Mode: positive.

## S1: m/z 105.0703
77.0384 11 C6H5+ (C2H4 lost)
103.0286 6
105.0689 100 C8H9+ precursor
What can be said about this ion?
Tentative composition C8H9+. This scan alone may not settle the call. RT = 3.4 min

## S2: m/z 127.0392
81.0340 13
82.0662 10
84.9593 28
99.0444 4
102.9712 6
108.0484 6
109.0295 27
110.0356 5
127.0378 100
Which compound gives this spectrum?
Tentative composition C6H7O3+. This scan alone may not settle the call. RT = 3.8 min

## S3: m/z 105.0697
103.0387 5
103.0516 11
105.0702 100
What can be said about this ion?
The ion is C8H9+. This scan alone may not settle the call. RT = 3.9 min

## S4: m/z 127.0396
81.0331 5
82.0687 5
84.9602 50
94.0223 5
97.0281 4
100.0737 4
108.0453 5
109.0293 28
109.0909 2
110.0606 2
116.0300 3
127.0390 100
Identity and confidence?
The ion is C6H7O3+. RT = 4.9 min

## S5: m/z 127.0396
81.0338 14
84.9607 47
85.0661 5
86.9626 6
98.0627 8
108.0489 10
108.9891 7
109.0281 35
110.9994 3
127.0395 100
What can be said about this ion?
Tentative composition C6H7O3+. RT = 5.4 min

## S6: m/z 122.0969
78.9023 5
78.9517 7
79.0514 15
79.1021 6
83.0181 9
95.0480 4
97.0307 12
105.0704 100 C8H9+ (NH3 lost)
106.0761 6
122.0975 27 C8H12N+ precursor
Best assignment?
The ion is C8H12N+. Likely class: Benzene and substituted derivatives. This scan alone may not settle the call. RT = 6.1 min

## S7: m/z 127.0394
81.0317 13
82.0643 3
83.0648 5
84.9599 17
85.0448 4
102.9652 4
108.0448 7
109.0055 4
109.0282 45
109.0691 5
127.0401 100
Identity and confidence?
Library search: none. No formula scored well. Precursor loses H2O to 109.0282. RT = 6.5 min

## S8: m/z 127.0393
81.0283 5
81.0658 4
82.0686 6
84.9602 20
98.0618 5
100.0416 6
102.9676 5
104.0238 5
108.0446 4
109.0282 47 C6H5O2+ (H2O lost)
114.1475 2
115.0311 6
127.0382 100 C6H7O3+ precursor
What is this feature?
Tentative composition C6H7O3+. This spectrum alone may not be enough to confirm it. RT = 7.0 min

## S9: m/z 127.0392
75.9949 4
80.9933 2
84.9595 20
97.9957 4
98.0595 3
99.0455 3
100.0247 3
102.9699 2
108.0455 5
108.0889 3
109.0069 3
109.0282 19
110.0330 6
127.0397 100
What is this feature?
Tentative composition C6H7O3+. This scan alone may not settle the call. RT = 7.6 min

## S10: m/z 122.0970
79.0530 11 C6H7+ (C2H5N lost)
80.0505 4 C5H6N+ (C3H6 lost)
80.9454 4
95.0464 3
98.9876 6
103.0548 10
105.0705 100 C8H9+ (NH3 lost)
106.0733 11
109.9434 4
113.9660 5
115.0076 5
117.0215 7
122.0958 24 C8H12N+ precursor
Annotation?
The ion is C8H12N+. This scan alone may not settle the call. RT = 7.7 min

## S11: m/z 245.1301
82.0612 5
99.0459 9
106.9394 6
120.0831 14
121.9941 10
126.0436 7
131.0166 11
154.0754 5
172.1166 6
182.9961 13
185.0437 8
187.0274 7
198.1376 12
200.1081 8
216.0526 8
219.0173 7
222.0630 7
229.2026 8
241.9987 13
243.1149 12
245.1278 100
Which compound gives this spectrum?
Tentative composition C14H17N2O2+. This scan alone may not settle the call. RT = 8.5 min

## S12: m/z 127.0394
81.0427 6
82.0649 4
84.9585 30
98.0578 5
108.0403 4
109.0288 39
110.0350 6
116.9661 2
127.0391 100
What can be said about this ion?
The ion is C6H7O3+. RT = 8.6 min

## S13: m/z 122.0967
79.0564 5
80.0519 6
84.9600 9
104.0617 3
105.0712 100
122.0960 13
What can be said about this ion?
The ion is C8H12N+. This scan alone may not settle the call. RT = 8.8 min

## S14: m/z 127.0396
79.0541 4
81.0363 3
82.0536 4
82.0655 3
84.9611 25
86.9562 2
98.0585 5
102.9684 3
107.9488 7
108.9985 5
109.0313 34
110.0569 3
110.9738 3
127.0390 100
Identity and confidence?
Tentative composition C6H7O3+. This spectrum alone may not be enough to confirm it. RT = 9.2 min

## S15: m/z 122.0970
79.0545 6 C6H7+ (C2H5N lost)
81.0365 11
81.9754 13
97.9859 9
100.0265 13
101.0090 10
102.9987 13
105.0708 100 C8H9+ (NH3 lost)
106.0302 11
110.0120 11
122.0952 11 C8H12N+ precursor
What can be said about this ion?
Tentative composition C8H12N+. RT = 9.3 min

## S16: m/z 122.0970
78.9839 7
79.0168 9
97.0230 6
100.9441 5
103.0630 9
104.0081 6
105.0695 100 C8H9+ (NH3 lost)
113.9651 6
118.9489 7
122.0937 21
Best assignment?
The ion is C8H12N+. This scan alone may not settle the call. RT = 9.8 min

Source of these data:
Source given for the study: Homo sapiens
Instrument: maXis
Extract: SPE, 100% methanol elution
Setting: aerobic
Method: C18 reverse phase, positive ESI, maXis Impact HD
Material: culture supernatant
Strain: Lactobacillus crispatus EX533959VC06
Medium: brain heart infusion broth
Project: HMP cultures full set
Repository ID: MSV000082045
